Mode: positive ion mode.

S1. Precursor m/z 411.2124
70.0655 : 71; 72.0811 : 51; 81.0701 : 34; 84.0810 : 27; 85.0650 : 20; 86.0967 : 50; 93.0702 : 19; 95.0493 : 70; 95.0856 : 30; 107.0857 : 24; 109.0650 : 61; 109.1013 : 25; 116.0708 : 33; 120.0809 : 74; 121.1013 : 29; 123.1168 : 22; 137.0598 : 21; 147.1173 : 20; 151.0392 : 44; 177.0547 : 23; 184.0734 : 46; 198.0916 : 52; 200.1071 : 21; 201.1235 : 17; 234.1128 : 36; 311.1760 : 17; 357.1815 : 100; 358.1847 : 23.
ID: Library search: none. Ranked ion formulas (unconfirmed): C20H31N2O7+ 0.26. Neutral losses: 3 H2O to 357.1815. Low-mass fragments fit 147.1173 C11H15+, 137.0598 C8H9O2+, 123.1168 C9H15+, 120.0809 C8H10N+, 116.0708 C5H10NO2+, 109.1013 C8H13+, 109.0650 C7H9O+, 107.0857 C8H11+, 95.0856 C7H11+, 95.0493 C6H7O+, 93.0702 C7H9+, 86.0967 C5H12N+, 85.0650 C5H9O+, 84.0810 C5H10N+, 81.0701 C6H9+, 72.0811 C4H10N+, 70.0655 C4H8N+. Possible markers: 120.0809 (phenylalanine immonium), 84.0810 (lysine or pipecolate immonium), 70.0655 (proline immonium). RT = 2.4 min

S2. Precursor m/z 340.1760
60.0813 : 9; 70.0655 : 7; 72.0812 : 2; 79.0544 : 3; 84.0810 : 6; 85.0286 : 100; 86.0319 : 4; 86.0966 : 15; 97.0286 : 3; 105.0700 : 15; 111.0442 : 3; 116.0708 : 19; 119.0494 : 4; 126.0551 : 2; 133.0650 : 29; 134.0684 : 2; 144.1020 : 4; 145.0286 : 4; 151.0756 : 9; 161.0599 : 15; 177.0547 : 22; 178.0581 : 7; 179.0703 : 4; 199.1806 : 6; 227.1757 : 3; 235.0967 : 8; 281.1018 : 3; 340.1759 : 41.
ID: A weak lead: CAR 10:4;O2, C17H25NO6, [M+H]+. RT = 2.4 min.
Peak formulas, by exact mass: m/z 340.1759 precursor; m/z 235.0967 C13H15O4+ loss of C4H11NO2; m/z 177.0547 C10H9O3+ loss of C7H17NO3; m/z 161.0599 C10H9O2+ loss of C7H17NO4; m/z 151.0756 C9H11O2+ loss of C8H15NO4; m/z 145.0286 C9H5O2+ loss of C8H21NO4; m/z 144.1020 C7H14NO2+ loss of C10H12O4; m/z 133.0650 C9H9O+; m/z 119.0494 C8H7O+; m/z 116.0708 C5H10NO2+; m/z 105.0700 C8H9+; m/z 86.0966 C5H12N+; m/z 85.0286 C4H5O2+; m/z 84.0810 C5H10N+; m/z 70.0655 C4H8N+; m/z 60.0813 C3H10N+

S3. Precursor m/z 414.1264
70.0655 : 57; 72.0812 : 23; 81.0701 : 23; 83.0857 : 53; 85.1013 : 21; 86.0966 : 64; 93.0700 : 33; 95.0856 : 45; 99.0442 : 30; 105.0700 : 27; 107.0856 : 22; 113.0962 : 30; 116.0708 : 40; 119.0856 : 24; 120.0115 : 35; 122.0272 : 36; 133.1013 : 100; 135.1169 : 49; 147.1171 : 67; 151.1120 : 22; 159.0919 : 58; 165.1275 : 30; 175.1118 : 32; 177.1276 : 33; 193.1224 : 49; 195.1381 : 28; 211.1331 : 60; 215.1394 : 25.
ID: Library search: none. Ranked ion formulas (unconfirmed): C15H20N5O9+ 0.42; C21H18F2N3O4+ 0.41. Low-mass fragments fit 165.1275 C11H17O+, 159.0919 C10H11N2+, 151.1120 C10H15O+, 147.1171 C11H15+, 135.1169 C10H15+, 133.1013 C10H13+, 119.0856 C9H11+, 116.0708 C5H10NO2+, 113.0962 C7H13O+, 107.0856 C8H11+, 105.0700 C8H9+, 99.0442 C5H7O2+, 95.0856 C7H11+, 93.0700 C7H9+, 86.0966 C5H12N+, 85.1013 C6H13+, 83.0857 C6H11+, 81.0701 C6H9+, 72.0812 C4H10N+, 70.0655 C4H8N+. Possible markers: 159.0919 (tryptophan immonium), 70.0655 (proline immonium). RT = 2.4 min

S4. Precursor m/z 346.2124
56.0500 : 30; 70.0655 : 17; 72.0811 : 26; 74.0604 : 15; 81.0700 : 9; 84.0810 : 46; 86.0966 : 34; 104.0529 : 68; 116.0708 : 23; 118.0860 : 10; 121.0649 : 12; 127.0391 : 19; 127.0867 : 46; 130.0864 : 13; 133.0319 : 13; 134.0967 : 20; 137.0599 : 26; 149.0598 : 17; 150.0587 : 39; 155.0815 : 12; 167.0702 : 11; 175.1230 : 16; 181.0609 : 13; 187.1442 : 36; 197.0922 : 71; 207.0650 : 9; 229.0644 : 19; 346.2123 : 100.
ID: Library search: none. No formula scored well. Low-mass fragments fit 155.0815 C7H11N2O2+, 137.0599 C8H9O2+, 134.0967 C9H12N+, 130.0864 C6H12NO2+, 127.0867 C6H11N2O+, 127.0391 C6H7O3+, 121.0649 C8H9O+, 118.0860 C5H12NO2+, 116.0708 C5H10NO2+, 86.0966 C5H12N+, 84.0810 C5H10N+, 81.0700 C6H9+, 74.0604 C3H8NO+, 72.0811 C4H10N+, 70.0655 C4H8N+, 56.0500 C3H6N+. Possible markers: 86.0966 (leucine or isoleucine immonium), 84.0810 (lysine or pipecolate immonium), 70.0655 (proline immonium). RT = 2.4 min

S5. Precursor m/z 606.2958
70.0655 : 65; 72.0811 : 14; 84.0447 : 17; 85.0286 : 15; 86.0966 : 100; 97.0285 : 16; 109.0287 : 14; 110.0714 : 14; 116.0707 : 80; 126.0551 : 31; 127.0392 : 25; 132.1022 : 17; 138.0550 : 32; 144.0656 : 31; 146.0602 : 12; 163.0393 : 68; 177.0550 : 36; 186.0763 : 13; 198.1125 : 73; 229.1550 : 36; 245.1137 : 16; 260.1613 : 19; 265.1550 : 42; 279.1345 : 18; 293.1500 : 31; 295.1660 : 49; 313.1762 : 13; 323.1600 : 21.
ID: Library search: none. No formula scored well. Low-mass fragments fit 144.0656 C6H10NO3+, 138.0550 C7H8NO2+, 132.1022 C6H14NO2+, 127.0392 C6H7O3+, 126.0551 C6H8NO2+, 116.0707 C5H10NO2+, 110.0714 C5H8N3+, 109.0287 C6H5O2+, 97.0285 C5H5O2+, 86.0966 C5H12N+, 85.0286 C4H5O2+, 84.0447 C4H6NO+, 72.0811 C4H10N+, 70.0655 C4H8N+. Possible markers: 86.0966 (leucine or isoleucine immonium), 84.0447 (glutamate or glutamine fragment), 70.0655 (proline immonium). RT = 2.4 min

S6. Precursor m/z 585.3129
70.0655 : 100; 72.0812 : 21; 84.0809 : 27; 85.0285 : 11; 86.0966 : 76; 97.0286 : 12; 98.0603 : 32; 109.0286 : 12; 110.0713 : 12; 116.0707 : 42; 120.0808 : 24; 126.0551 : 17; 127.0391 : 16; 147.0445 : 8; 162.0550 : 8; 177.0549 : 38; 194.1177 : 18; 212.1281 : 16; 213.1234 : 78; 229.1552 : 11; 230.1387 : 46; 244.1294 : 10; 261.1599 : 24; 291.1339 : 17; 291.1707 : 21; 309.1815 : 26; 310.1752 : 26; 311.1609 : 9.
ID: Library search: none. No formula scored well. Low-mass fragments fit 127.0391 C6H7O3+, 126.0551 C6H8NO2+, 120.0808 C8H10N+, 116.0707 C5H10NO2+, 110.0713 C5H8N3+, 109.0286 C6H5O2+, 98.0603 C5H8NO+, 97.0286 C5H5O2+, 86.0966 C5H12N+, 85.0285 C4H5O2+, 84.0809 C5H10N+, 72.0812 C4H10N+, 70.0655 C4H8N+. Possible markers: 120.0808 (phenylalanine immonium), 86.0966 (leucine or isoleucine immonium), 84.0809 (lysine or pipecolate immonium). RT = 2.4 min

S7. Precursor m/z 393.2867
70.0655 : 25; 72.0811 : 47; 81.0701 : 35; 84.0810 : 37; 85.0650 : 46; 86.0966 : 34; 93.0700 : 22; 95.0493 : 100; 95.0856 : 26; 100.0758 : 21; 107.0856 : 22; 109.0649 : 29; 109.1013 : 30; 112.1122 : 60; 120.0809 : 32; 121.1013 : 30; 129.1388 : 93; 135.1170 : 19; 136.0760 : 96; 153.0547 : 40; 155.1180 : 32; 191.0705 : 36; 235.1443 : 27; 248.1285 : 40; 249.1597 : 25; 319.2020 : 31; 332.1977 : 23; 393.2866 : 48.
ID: Ion formula probably C21H37N4O3+. This spectrum alone may not be enough to confirm it. RT = 2.5 min.
Structure candidates for C21H33N3O3 [M+NH4]+, most likely first: CC(C)(C)C(=O)Nc1cc(NC(=O)C(C)(C)C)cc(NC(=O)C(C)(C)C)c1 (0.46); something else (0.54)
Peak formulas, by exact mass: m/z 393.2866 precursor; m/z 319.2020 C18H27N2O3+ loss of C3H10N2; m/z 249.1597 C14H21N2O2+ loss of C7H16N2O; m/z 248.1285 C14H18NO3+ loss of C7H19N3; m/z 235.1443 C13H19N2O2+ loss of C8H18N2O; m/z 191.0705 C11H11O3+; m/z 155.1180 C8H15N2O+; m/z 153.0547 C8H9O3+; m/z 136.0760 C8H10NO+; m/z 135.1170 C10H15+; m/z 129.1388 C7H17N2+; m/z 120.0809 C8H10N+; m/z 112.1122 C7H14N+; m/z 109.1013 C8H13+; m/z 109.0649 C7H9O+; m/z 107.0856 C8H11+; m/z 100.0758 C5H10NO+; m/z 95.0856 C7H11+; m/z 95.0493 C6H7O+; m/z 93.0700 C7H9+; m/z 86.0966 C5H12N+; m/z 85.0650 C5H9O+; m/z 84.0810 C5H10N+; m/z 81.0701 C6H9+; m/z 72.0811 C4H10N+; m/z 70.0655 C4H8N+

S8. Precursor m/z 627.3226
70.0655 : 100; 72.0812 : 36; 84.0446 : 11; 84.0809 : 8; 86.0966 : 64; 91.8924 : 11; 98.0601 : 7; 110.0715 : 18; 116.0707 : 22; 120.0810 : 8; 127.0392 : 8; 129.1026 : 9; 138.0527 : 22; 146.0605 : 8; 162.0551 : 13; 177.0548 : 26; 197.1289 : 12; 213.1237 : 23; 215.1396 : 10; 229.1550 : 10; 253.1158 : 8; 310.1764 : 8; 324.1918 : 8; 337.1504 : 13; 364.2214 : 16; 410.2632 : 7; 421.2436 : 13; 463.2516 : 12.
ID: Ion C27H48N4NaO11+, likely [M+Na]+ of C27H48N4O11; structure open. This ion alone may not settle the call. RT = 2.5 min.
Peak formulas, by exact mass: m/z 463.2516 C20H40NaO10+ loss of C7H8N4O; m/z 410.2632 C19H37N3NaO5+; m/z 364.2214 C17H31N3NaO4+; m/z 324.1918 C16H26N3O4+; m/z 310.1764 C15H24N3O4+; m/z 253.1158 C10H18N2NaO4+; m/z 229.1550 C11H21N2O3+; m/z 215.1396 C10H19N2O3+; m/z 213.1237 C10H17N2O3+; m/z 197.1289 C10H17N2O2+; m/z 177.0548 C10H9O3+; m/z 162.0551 C9H8NO2+; m/z 146.0605 C9H8NO+; m/z 138.0527 C5H9NNaO2+; m/z 129.1026 C6H13N2O+; m/z 127.0392 C6H7O3+; m/z 120.0810 C8H10N+; m/z 116.0707 C5H10NO2+; m/z 110.0715 C5H8N3+; m/z 98.0601 C5H8NO+; m/z 86.0966 C5H12N+; m/z 84.0809 C5H10N+; m/z 84.0446 C4H6NO+; m/z 72.0812 C4H10N+; m/z 70.0655 C4H8N+

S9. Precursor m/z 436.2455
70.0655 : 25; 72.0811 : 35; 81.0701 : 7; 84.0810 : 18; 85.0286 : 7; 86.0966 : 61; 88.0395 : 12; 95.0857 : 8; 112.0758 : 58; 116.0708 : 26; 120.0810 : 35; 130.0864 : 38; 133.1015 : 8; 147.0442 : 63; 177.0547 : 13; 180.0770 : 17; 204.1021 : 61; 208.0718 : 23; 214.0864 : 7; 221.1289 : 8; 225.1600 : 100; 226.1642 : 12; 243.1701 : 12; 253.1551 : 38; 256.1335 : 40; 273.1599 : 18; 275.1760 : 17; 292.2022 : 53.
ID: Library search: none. No formula scored well. Low-mass fragments fit 133.1015 C10H13+, 130.0864 C6H12NO2+, 120.0810 C8H10N+, 116.0708 C5H10NO2+, 112.0758 C6H10NO+, 95.0857 C7H11+, 88.0395 C3H6NO2+, 86.0966 C5H12N+, 85.0286 C4H5O2+, 84.0810 C5H10N+, 81.0701 C6H9+, 72.0811 C4H10N+, 70.0655 C4H8N+. Possible markers: 120.0810 (phenylalanine immonium), 86.0966 (leucine or isoleucine immonium), 84.0810 (lysine or pipecolate immonium). RT = 2.6 min

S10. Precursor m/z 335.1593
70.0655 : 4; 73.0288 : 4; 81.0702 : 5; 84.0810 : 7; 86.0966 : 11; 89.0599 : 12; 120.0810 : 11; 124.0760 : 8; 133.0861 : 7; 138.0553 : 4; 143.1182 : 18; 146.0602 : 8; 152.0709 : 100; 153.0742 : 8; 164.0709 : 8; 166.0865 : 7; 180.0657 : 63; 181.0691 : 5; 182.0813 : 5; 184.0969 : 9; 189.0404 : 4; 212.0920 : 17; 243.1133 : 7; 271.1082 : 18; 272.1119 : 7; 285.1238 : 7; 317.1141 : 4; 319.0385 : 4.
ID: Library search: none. No formula scored well. Low-mass fragments fit 166.0865 C9H12NO2+, 152.0709 C8H10NO2+, 143.1182 C7H15N2O+, 133.0861 C6H13O3+, 124.0760 C7H10NO+, 120.0810 C8H10N+, 89.0599 C4H9O2+, 86.0966 C5H12N+, 84.0810 C5H10N+. RT = 2.7 min

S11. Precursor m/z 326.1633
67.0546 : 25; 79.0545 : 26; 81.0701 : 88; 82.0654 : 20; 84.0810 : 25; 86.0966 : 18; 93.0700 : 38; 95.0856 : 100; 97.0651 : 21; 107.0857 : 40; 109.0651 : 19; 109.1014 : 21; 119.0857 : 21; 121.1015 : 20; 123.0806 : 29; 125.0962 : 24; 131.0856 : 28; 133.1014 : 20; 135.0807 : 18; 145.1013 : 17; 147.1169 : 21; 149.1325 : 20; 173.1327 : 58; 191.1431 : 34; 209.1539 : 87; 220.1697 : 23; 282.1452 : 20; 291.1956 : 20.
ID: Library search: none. Ranked ion formulas (unconfirmed): C16H25ClN3O2+ 0.46. Low-mass fragments fit 173.1327 C13H17+, 149.1325 C11H17+, 147.1169 C11H15+, 145.1013 C11H13+, 135.0807 C9H11O+, 133.1014 C10H13+, 131.0856 C10H11+, 125.0962 C8H13O+, 123.0806 C8H11O+, 119.0857 C9H11+, 109.1014 C8H13+, 109.0651 C7H9O+, 107.0857 C8H11+, 97.0651 C6H9O+, 95.0856 C7H11+, 93.0700 C7H9+, 86.0966 C5H12N+, 84.0810 C5H10N+, 82.0654 C5H8N+, 81.0701 C6H9+, 79.0545 C6H7+, 67.0546 C5H7+. Possible markers: 86.0966 (leucine or isoleucine immonium), 84.0810 (lysine or pipecolate immonium). RT = 2.7 min

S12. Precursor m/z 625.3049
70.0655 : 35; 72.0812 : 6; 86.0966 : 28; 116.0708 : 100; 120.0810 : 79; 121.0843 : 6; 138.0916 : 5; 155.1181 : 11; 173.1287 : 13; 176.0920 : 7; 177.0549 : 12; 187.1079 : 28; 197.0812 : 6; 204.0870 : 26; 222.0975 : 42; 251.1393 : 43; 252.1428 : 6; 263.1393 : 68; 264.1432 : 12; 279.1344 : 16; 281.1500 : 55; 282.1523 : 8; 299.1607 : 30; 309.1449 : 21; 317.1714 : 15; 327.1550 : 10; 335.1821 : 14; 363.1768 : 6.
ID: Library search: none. Ranked ion formulas (unconfirmed): C24H45N6O13+ 0.15. Low-mass fragments fit 173.1287 C8H17N2O2+, 155.1181 C8H15N2O+, 138.0916 C8H12NO+, 120.0810 C8H10N+, 116.0708 C5H10NO2+, 86.0966 C5H12N+, 72.0812 C4H10N+, 70.0655 C4H8N+. Possible markers: 120.0810 (phenylalanine immonium), 86.0966 (leucine or isoleucine immonium), 70.0655 (proline immonium). RT = 2.7 min

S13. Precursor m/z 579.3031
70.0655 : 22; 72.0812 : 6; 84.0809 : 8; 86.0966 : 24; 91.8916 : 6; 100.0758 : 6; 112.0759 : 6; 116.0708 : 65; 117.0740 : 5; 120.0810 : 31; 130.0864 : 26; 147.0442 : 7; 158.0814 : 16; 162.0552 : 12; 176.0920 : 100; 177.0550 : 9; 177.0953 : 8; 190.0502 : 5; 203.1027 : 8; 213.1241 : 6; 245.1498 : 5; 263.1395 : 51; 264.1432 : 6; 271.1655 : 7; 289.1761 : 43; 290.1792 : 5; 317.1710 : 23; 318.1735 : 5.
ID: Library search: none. Ranked ion formulas (unconfirmed): C28H43N4O9+ 0.44. Low-mass fragments fit 158.0814 C7H12NO3+, 130.0864 C6H12NO2+, 120.0810 C8H10N+, 116.0708 C5H10NO2+, 112.0759 C6H10NO+, 100.0758 C5H10NO+, 86.0966 C5H12N+, 84.0809 C5H10N+, 72.0812 C4H10N+, 70.0655 C4H8N+. Possible markers: 120.0810 (phenylalanine immonium), 86.0966 (leucine or isoleucine immonium), 70.0655 (proline immonium). RT = 2.8 min

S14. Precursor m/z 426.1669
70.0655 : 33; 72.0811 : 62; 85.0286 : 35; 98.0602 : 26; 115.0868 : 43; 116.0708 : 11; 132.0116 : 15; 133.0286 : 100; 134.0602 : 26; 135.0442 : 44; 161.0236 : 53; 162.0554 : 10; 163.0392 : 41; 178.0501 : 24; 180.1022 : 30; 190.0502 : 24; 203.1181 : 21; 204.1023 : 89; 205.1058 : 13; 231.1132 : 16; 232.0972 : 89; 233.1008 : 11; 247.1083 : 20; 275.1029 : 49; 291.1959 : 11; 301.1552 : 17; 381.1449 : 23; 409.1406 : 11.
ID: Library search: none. Ranked ion formulas (unconfirmed): C22H24N3O6+ 0.73. The first would be C22H23N3O6 as [M+H]+. Under C22H24N3O6+: assigned ions: 409.1406 C22H21N2O6+, 381.1449 C21H21N2O5+, 301.1552 C17H21N2O3+, 275.1029 C14H15N2O4+, 247.1083 C13H15N2O3+, 232.0972 C13H14NO3+, 231.1132 C13H15N2O2+, 204.1023 C12H14NO2+, 203.1181 C12H15N2O+, 190.0502 C10H8NO3+, 180.1022 C10H14NO2+, 178.0501 C9H8NO3+, 163.0392 C9H7O3+, 162.0554 C9H8NO2+, 161.0236 C9H5O3+, 135.0442 C8H7O2+, 134.0602 C8H8NO+, 133.0286 C8H5O2+, 116.0708 C5H10NO2+, 115.0868 C5H11N2O+, 98.0602 C5H8NO+, 85.0286 C4H5O2+, 72.0811 C4H10N+, 70.0655 C4H8N+. Neutral losses: NH3 to 409.1406, CH3NO to 381.1449. RT = 2.8 min

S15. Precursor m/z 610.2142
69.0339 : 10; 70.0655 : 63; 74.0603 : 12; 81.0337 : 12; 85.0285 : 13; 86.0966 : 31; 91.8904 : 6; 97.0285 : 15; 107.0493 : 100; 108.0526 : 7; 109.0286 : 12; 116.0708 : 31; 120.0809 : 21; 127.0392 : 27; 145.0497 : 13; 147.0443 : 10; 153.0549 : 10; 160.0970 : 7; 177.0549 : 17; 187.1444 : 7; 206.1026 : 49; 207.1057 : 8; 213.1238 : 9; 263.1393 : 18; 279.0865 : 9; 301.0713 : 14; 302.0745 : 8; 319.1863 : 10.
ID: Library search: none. Ranked ion formulas (unconfirmed): C28H36NO14+ 0.81. Under C28H36NO14+: fragments: 301.0713 C16H13O6+, 279.0865 C14H15O6+, 206.1026 C8H16NO5+, 177.0549 C10H9O3+, 160.0970 C7H14NO3+, 153.0549 C8H9O3+, 147.0443 C9H7O2+, 145.0497 C6H9O4+, 127.0392 C6H7O3+, 109.0286 C6H5O2+, 107.0493 C7H7O+, 97.0285 C5H5O2+, 85.0285 C4H5O2+, 81.0337 C5H5O+, 69.0339 C4H5O+. RT = 2.8 min

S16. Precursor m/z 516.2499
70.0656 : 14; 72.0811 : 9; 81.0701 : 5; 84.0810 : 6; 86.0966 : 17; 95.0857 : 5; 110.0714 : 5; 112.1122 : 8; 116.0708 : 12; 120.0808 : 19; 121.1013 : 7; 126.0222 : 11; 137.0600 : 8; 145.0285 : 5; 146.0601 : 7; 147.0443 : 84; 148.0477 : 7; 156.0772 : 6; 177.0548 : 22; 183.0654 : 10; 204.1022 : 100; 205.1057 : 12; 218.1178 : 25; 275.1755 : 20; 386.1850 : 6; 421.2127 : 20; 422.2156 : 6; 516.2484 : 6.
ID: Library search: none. Ranked ion formulas (unconfirmed): C30H34N3O5+ 0.46. Low-mass fragments fit 156.0772 C6H10N3O2+, 137.0600 C8H9O2+, 120.0808 C8H10N+, 116.0708 C5H10NO2+, 112.1122 C7H14N+, 110.0714 C5H8N3+, 95.0857 C7H11+, 86.0966 C5H12N+, 84.0810 C5H10N+, 81.0701 C6H9+, 72.0811 C4H10N+, 70.0656 C4H8N+. Possible markers: 120.0808 (phenylalanine immonium), 86.0966 (leucine or isoleucine immonium). RT = 2.8 min

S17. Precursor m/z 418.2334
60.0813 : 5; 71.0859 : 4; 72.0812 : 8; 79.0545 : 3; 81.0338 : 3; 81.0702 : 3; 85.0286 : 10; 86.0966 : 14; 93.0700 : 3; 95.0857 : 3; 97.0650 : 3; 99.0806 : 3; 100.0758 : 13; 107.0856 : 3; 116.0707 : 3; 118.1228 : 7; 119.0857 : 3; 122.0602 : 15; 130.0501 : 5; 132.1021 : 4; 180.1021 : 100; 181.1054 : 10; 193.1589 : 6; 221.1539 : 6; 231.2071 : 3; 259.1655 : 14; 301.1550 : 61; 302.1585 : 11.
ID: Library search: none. Ranked ion formulas (unconfirmed): C22H32N3O5+ 0.12. Low-mass fragments fit 122.0602 C7H8NO+, 118.1228 C6H16NO+, 100.0758 C5H10NO+, 86.0966 C5H12N+, 85.0286 C4H5O2+, 72.0812 C4H10N+, 60.0813 C3H10N+. RT = 2.9 min

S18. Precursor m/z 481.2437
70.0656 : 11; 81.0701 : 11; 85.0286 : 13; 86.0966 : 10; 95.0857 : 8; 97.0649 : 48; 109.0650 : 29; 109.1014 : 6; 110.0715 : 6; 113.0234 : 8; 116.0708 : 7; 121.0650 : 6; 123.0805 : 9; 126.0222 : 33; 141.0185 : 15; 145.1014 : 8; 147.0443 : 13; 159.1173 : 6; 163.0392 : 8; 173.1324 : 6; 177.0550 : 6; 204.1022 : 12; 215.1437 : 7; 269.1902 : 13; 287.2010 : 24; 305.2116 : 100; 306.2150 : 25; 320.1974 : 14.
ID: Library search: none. No formula scored well. Neutral losses: C6H8O6 to 305.2116. Low-mass fragments fit 173.1324 C13H17+, 159.1173 C12H15+, 145.1014 C11H13+, 141.0185 C6H5O4+, 123.0805 C8H11O+, 121.0650 C8H9O+, 116.0708 C5H10NO2+, 113.0234 C5H5O3+, 110.0715 C5H8N3+, 109.1014 C8H13+, 109.0650 C7H9O+, 97.0649 C6H9O+, 95.0857 C7H11+, 86.0966 C5H12N+, 85.0286 C4H5O2+, 81.0701 C6H9+, 70.0656 C4H8N+. RT = 2.9 min

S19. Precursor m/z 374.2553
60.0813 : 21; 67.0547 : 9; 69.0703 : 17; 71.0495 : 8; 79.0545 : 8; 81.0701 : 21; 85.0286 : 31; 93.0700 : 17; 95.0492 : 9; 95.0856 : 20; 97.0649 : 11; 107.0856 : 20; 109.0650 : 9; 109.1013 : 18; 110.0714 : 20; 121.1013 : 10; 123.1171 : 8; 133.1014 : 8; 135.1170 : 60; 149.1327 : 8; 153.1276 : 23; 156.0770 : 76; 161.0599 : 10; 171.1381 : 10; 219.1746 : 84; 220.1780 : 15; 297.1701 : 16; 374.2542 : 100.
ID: Ion C19H36NO6+, likely [M+H]+ of C19H35NO6; structure open. Class: Fatty Acyls. A better scan would help confirm this. RT = 3.0 min.
Peak formulas, by exact mass: m/z 374.2542 precursor; m/z 297.1701 C16H25O5+ loss of C3H11NO; m/z 171.1381 C10H19O2+; m/z 161.0599 C10H9O2+; m/z 153.1276 C10H17O+; m/z 149.1327 C11H17+; m/z 135.1170 C10H15+; m/z 133.1014 C10H13+; m/z 123.1171 C9H15+; m/z 109.1013 C8H13+; m/z 109.0650 C7H9O+; m/z 107.0856 C8H11+; m/z 97.0649 C6H9O+; m/z 95.0856 C7H11+; m/z 95.0492 C6H7O+; m/z 93.0700 C7H9+; m/z 85.0286 C4H5O2+; m/z 81.0701 C6H9+; m/z 79.0545 C6H7+; m/z 71.0495 C4H7O+; m/z 69.0703 C5H9+; m/z 67.0547 C5H7+; m/z 60.0813 C3H10N+

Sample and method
Source: Mus musculus
Mass spectrometer: Q Exactive
Method: C18 positive mode DDA Q Exactive
Material: feces
Title: Maternal Infant Mouse Antibiotics
Accession: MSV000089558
